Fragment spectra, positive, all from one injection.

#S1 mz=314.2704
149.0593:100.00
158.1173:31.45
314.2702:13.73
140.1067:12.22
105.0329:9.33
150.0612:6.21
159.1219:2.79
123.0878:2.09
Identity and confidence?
Likely formula C18H35NO3 ([M+H]+, ion C18H36NO3+). It comes off at 4.3 min.

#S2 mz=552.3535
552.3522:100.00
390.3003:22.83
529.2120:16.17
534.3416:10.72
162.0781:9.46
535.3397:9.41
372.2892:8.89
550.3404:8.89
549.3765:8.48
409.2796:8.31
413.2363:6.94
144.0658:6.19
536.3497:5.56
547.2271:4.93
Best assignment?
Best ion formula, uncertain: C30H50NO8+. It comes off at 4.3 min.

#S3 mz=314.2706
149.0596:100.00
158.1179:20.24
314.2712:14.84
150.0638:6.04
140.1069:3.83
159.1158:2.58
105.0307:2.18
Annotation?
Likely formula C18H35NO3 ([M+H]+, ion C18H36NO3+). It comes off at 4.3 min.

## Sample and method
Species: Homo sapiens
Instrument: maXis
Study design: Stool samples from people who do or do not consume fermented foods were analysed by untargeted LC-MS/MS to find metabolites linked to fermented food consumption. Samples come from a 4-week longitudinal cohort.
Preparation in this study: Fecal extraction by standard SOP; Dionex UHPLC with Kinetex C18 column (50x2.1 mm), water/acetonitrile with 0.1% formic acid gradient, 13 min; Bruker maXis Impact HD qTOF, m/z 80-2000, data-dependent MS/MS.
Sample: material: feces
Data set: Danone fermentation study
Keywords: fecal, fermentation, fermented foods
Accession: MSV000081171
